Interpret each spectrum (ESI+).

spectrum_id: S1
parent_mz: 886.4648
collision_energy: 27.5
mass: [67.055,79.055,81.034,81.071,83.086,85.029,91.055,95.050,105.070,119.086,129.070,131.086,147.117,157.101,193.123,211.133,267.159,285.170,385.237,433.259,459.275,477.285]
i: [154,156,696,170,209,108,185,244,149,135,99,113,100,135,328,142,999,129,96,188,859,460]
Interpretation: Small ions: 157.101 C12H13+, 147.117 C11H15+, 131.086 C10H11+, 129.070 C10H9+, 119.086 C9H11+, 105.070 C8H9+, 95.050 C6H7O+, 91.055 C7H7+, 85.029 C4H5O2+, 83.086 C6H11+, 81.071 C6H9+, 81.034 C5H5O+, 79.055 C6H7+.

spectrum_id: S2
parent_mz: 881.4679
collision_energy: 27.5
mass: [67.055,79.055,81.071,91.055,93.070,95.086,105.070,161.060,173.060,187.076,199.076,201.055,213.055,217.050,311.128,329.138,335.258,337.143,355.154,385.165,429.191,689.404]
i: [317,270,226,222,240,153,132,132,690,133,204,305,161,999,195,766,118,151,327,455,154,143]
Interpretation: Small ions: 105.070 C8H9+, 95.086 C7H11+, 93.070 C7H9+, 91.055 C7H7+, 81.071 C6H9+, 79.055 C6H7+.

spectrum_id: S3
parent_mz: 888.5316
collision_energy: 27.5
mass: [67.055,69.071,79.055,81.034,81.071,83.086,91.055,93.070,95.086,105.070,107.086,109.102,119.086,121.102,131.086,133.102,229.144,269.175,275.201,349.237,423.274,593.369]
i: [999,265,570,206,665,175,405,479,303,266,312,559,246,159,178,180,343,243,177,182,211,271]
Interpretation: Small ions: 133.102 C10H13+, 131.086 C10H11+, 121.102 C9H13+, 119.086 C9H11+, 109.102 C8H13+, 107.086 C8H11+, 105.070 C8H9+, 95.086 C7H11+, 93.070 C7H9+, 91.055 C7H7+, 83.086 C6H11+, 81.071 C6H9+, 81.034 C5H5O+, 79.055 C6H7+.

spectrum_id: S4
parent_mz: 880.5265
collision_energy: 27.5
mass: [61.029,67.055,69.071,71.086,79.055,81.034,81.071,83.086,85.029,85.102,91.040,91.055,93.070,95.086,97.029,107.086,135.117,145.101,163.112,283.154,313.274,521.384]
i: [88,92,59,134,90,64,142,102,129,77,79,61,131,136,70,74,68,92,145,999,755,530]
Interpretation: Likely formula C43H74O17 ([M+NH4]+, ion C43H78NO17+). Estimated probability 0.77.
Peak assignments: 521.384 C31H53O6+; 313.274 C19H37O3+; 283.154 C15H23O5+; 163.112 C11H15O+; 145.101 C11H13+; 135.117 C10H15+; 107.086 C8H11+; 97.029 C5H5O2+; 95.086 C7H11+; 93.070 C7H9+; 91.055 C7H7+; 91.040 C3H7O3+; 85.102 C6H13+; 85.029 C4H5O2+; 83.086 C6H11+; 81.071 C6H9+; 81.034 C5H5O+; 79.055 C6H7+; 71.086 C5H11+; 69.071 C5H9+; 67.055 C5H7+; 61.029 C2H5O2+

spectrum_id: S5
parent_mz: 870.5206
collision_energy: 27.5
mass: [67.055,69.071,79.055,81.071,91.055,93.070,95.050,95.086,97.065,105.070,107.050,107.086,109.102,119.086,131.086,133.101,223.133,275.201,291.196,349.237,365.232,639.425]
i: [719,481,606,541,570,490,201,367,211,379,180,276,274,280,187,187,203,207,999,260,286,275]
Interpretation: Small ions: 133.101 C10H13+, 131.086 C10H11+, 119.086 C9H11+, 109.102 C8H13+, 107.086 C8H11+, 107.050 C7H7O+, 105.070 C8H9+, 97.065 C6H9O+, 95.086 C7H11+, 95.050 C6H7O+, 93.070 C7H9+, 91.055 C7H7+, 81.071 C6H9+, 79.055 C6H7+.

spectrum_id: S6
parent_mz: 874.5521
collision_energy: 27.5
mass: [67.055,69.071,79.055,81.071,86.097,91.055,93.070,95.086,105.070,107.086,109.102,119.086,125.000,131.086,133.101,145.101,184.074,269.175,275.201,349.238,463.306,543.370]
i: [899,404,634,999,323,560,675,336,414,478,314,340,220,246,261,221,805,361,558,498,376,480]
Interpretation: Small ions: 145.101 C11H13+, 133.101 C10H13+, 131.086 C10H11+, 119.086 C9H11+, 109.102 C8H13+, 107.086 C8H11+, 105.070 C8H9+, 95.086 C7H11+, 93.070 C7H9+, 91.055 C7H7+, 86.097 C5H12N+, 81.071 C6H9+, 79.055 C6H7+.

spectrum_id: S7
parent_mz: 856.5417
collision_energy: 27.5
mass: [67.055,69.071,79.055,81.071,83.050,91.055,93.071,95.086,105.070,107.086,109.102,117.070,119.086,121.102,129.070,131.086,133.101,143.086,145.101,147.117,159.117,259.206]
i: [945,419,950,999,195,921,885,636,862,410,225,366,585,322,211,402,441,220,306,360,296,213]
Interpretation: Small ions: 159.117 C12H15+, 147.117 C11H15+, 145.101 C11H13+, 143.086 C11H11+, 133.101 C10H13+, 131.086 C10H11+, 129.070 C10H9+, 121.102 C9H13+, 119.086 C9H11+, 117.070 C9H9+, 109.102 C8H13+, 107.086 C8H11+, 105.070 C8H9+, 95.086 C7H11+, 93.071 C7H9+, 91.055 C7H7+, 81.071 C6H9+, 79.055 C6H7+.

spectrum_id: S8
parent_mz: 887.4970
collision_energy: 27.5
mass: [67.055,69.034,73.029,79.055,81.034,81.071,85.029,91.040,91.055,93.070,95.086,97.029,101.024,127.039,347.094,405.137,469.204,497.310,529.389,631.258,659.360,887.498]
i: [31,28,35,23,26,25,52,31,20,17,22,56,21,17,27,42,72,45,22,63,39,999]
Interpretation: Likely formula C43H76O17 ([M+Na]+, ion C43H76NaO17+). Estimated probability 0.76.
Peak assignments: 887.498 C43H76NaO17+ precursor; 631.258 C27H44NaO15+; 469.204 C21H34NaO10+; 405.137 C15H26NaO11+; 347.094 C12H20NaO10+; 127.039 C6H7O3+; 101.024 C4H5O3+; 97.029 C5H5O2+; 95.086 C7H11+; 93.070 C7H9+; 91.055 C7H7+; 91.040 C3H7O3+; 85.029 C4H5O2+; 81.071 C6H9+; 81.034 C5H5O+; 79.055 C6H7+; 73.029 C3H5O2+; 69.034 C4H5O+; 67.055 C5H7+

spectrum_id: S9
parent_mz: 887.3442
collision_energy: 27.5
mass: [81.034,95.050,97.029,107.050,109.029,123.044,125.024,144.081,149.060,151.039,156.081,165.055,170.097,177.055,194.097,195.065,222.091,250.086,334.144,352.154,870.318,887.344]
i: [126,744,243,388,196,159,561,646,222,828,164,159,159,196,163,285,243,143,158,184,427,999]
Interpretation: Precursor loses NH3 to 870.318. Small ions: 170.097 C12H12N+, 156.081 C11H10N+, 144.081 C10H10N+, 125.024 C6H5O3+, 123.044 C7H7O2+, 109.029 C6H5O2+, 107.050 C7H7O+, 97.029 C5H5O2+, 95.050 C6H7O+, 81.034 C5H5O+.

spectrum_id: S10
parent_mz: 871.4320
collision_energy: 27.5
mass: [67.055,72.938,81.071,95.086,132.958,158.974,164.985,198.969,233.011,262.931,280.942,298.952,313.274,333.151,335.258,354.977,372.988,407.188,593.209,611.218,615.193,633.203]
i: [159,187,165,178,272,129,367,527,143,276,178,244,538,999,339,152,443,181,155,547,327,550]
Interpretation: Small ions: 95.086 C7H11+.

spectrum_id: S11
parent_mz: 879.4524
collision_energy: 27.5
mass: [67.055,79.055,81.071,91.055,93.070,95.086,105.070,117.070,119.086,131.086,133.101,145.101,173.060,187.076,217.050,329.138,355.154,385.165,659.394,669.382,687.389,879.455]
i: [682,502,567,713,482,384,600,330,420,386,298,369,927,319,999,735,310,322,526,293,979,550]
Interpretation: Small ions: 145.101 C11H13+, 133.101 C10H13+, 131.086 C10H11+, 119.086 C9H11+, 117.070 C9H9+, 105.070 C8H9+, 95.086 C7H11+, 93.070 C7H9+, 91.055 C7H7+.

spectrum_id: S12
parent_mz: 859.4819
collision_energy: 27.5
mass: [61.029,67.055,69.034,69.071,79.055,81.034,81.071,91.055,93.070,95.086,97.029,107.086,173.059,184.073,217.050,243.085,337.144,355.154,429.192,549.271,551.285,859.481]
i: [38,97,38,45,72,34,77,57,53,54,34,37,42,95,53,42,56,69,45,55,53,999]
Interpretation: Small ions: 107.086 C8H11+, 97.029 C5H5O2+, 95.086 C7H11+, 93.070 C7H9+, 91.055 C7H7+, 81.071 C6H9+, 79.055 C6H7+.

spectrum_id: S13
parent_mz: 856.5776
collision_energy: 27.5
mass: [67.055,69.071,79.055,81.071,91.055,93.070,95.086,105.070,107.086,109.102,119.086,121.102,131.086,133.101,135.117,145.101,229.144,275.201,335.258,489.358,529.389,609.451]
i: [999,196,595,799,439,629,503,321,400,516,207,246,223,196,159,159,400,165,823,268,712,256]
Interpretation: Small ions: 145.101 C11H13+, 135.117 C10H15+, 133.101 C10H13+, 131.086 C10H11+, 121.102 C9H13+, 119.086 C9H11+, 109.102 C8H13+, 107.086 C8H11+, 105.070 C8H9+, 95.086 C7H11+, 93.070 C7H9+, 91.055 C7H7+, 81.071 C6H9+, 79.055 C6H7+.

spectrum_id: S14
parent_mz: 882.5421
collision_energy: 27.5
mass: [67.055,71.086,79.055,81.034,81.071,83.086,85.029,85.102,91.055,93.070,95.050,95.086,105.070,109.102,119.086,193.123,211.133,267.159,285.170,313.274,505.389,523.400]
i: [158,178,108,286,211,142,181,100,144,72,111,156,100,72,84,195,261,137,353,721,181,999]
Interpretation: Likely formula C43H76O17 ([M+NH4]+, ion C43H80NO17+). Estimated probability 0.81.
Peak assignments: 523.400 C31H55O6+; 505.389 C31H53O5+; 313.274 C19H37O3+; 285.170 C15H25O5+; 267.159 C15H23O4+; 211.133 C12H19O3+; 193.123 C12H17O2+; 119.086 C9H11+; 109.102 C8H13+; 105.070 C8H9+; 95.086 C7H11+; 95.050 C6H7O+; 93.070 C7H9+; 91.055 C7H7+; 85.102 C6H13+; 85.029 C4H5O2+; 83.086 C6H11+; 81.071 C6H9+; 81.034 C5H5O+; 79.055 C6H7+; 71.086 C5H11+; 67.055 C5H7+

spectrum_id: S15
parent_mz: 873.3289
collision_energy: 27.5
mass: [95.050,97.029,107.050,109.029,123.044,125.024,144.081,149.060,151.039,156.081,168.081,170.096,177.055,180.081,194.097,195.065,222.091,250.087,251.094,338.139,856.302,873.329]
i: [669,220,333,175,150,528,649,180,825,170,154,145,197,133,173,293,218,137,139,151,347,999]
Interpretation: Tentative composition C42H53N2O18+. Estimated probability 0.68.
Peak assignments: 873.329 C42H53N2O18+ precursor; 856.302 C42H50NO18+; 338.139 C20H20NO4+; 251.094 C16H13NO2+•; 250.087 C16H12NO2+; 222.091 C15H12NO+; 195.065 C10H11O4+; 194.097 C14H12N+; 180.081 C13H10N+; 177.055 C10H9O3+; 170.096 C12H12N+; 168.081 C12H10N+; 156.081 C11H10N+; 151.039 C8H7O3+; 149.060 C9H9O2+; 144.081 C10H10N+; 125.024 C6H5O3+; 123.044 C7H7O2+; 109.029 C6H5O2+; 107.050 C7H7O+; 97.029 C5H5O2+; 95.050 C6H7O+

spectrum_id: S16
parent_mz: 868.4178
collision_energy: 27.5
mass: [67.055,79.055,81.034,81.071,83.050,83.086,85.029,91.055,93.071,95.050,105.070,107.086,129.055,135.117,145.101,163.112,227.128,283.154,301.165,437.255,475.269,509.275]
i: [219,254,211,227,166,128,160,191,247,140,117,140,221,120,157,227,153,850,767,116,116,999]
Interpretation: Small ions: 163.112 C11H15O+, 145.101 C11H13+, 135.117 C10H15+, 129.055 C6H9O3+, 107.086 C8H11+, 105.070 C8H9+, 95.050 C6H7O+, 93.071 C7H9+, 91.055 C7H7+, 85.029 C4H5O2+, 83.086 C6H11+, 83.050 C5H7O+, 81.071 C6H9+, 81.034 C5H5O+.

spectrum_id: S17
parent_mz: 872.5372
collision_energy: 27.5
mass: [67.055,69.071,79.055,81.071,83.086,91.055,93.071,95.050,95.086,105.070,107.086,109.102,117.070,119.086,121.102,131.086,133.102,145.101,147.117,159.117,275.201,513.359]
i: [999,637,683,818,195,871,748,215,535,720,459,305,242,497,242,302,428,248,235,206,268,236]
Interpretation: Small ions: 159.117 C12H15+, 147.117 C11H15+, 145.101 C11H13+, 133.102 C10H13+, 131.086 C10H11+, 121.102 C9H13+, 119.086 C9H11+, 117.070 C9H9+, 109.102 C8H13+, 107.086 C8H11+, 105.070 C8H9+, 95.086 C7H11+, 95.050 C6H7O+, 93.071 C7H9+, 91.055 C7H7+, 83.086 C6H11+, 81.071 C6H9+, 79.055 C6H7+.

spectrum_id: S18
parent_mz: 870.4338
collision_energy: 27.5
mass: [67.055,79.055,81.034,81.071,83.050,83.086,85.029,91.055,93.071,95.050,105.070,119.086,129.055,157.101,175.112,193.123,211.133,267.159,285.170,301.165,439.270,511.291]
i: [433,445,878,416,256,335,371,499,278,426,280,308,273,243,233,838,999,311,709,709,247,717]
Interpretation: Tentative composition C39H68NO20+.
Peak assignments: 511.291 C27H43O9+; 439.270 C24H39O7+; 301.165 C15H25O6+; 285.170 C15H25O5+; 267.159 C15H23O4+; 211.133 C12H19O3+; 193.123 C12H17O2+; 175.112 C12H15O+; 157.101 C12H13+; 129.055 C6H9O3+; 119.086 C9H11+; 105.070 C8H9+; 95.050 C6H7O+; 93.071 C7H9+; 91.055 C7H7+; 85.029 C4H5O2+; 83.086 C6H11+; 83.050 C5H7O+; 81.071 C6H9+; 81.034 C5H5O+; 79.055 C6H7+; 67.055 C5H7+

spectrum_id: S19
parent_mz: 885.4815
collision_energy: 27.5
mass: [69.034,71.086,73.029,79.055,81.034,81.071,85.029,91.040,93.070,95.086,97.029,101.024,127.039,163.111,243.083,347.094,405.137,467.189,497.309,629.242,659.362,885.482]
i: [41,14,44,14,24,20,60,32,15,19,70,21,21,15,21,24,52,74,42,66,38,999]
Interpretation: Likely formula C43H74O17 ([M+Na]+, ion C43H74NaO17+). Estimated probability 0.81.
Peak assignments: 885.482 C43H74NaO17+ precursor; 659.362 C31H56NaO13+; 629.242 C27H42NaO15+; 497.309 C25H46NaO8+; 467.189 C21H32NaO10+; 405.137 C15H26NaO11+; 347.094 C12H20NaO10+; 163.111 C11H15O+; 127.039 C6H7O3+; 101.024 C4H5O3+; 97.029 C5H5O2+; 95.086 C7H11+; 93.070 C7H9+; 91.040 C3H7O3+; 85.029 C4H5O2+; 81.071 C6H9+; 81.034 C5H5O+; 79.055 C6H7+; 73.029 C3H5O2+; 71.086 C5H11+; 69.034 C4H5O+

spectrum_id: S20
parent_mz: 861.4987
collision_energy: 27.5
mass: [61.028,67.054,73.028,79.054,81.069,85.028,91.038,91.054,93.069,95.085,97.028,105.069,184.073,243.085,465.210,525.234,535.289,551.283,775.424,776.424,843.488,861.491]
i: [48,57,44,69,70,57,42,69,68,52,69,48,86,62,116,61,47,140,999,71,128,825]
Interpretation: Precursor loses H2O to 843.488. Small ions: 79.054 C6H7+, 67.054 C5H7+.

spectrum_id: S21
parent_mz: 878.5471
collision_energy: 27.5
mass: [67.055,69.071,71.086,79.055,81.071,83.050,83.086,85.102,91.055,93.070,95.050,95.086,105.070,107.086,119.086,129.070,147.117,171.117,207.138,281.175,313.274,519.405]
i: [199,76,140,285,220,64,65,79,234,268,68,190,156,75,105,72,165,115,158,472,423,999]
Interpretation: Likely formula C44H76O16 ([M+NH4]+, ion C44H80NO16+). Estimated probability 0.77.
Peak assignments: 519.405 C32H55O5+; 313.274 C19H37O3+; 281.175 C16H25O4+; 207.138 C13H19O2+; 171.117 C13H15+; 147.117 C11H15+; 129.070 C10H9+; 119.086 C9H11+; 107.086 C8H11+; 105.070 C8H9+; 95.086 C7H11+; 95.050 C6H7O+; 93.070 C7H9+; 91.055 C7H7+; 85.102 C6H13+; 83.086 C6H11+; 83.050 C5H7O+; 81.071 C6H9+; 79.055 C6H7+; 71.086 C5H11+; 69.071 C5H9+; 67.055 C5H7+

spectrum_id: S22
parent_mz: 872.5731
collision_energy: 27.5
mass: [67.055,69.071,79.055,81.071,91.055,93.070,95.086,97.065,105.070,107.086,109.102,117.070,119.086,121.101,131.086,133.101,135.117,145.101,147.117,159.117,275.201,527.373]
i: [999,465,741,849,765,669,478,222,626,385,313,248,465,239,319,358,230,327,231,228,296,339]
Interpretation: Small ions: 159.117 C12H15+, 147.117 C11H15+, 145.101 C11H13+, 135.117 C10H15+, 133.101 C10H13+, 131.086 C10H11+, 121.101 C9H13+, 119.086 C9H11+, 117.070 C9H9+, 109.102 C8H13+, 107.086 C8H11+, 105.070 C8H9+, 97.065 C6H9O+, 95.086 C7H11+, 93.070 C7H9+, 91.055 C7H7+, 81.071 C6H9+, 79.055 C6H7+.

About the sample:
Study organism: Nyssa sinensis
Instrument: Q Exactive
Project: Reference metabolome of Nyssa sinensis, several tissues, redundant spectra removed
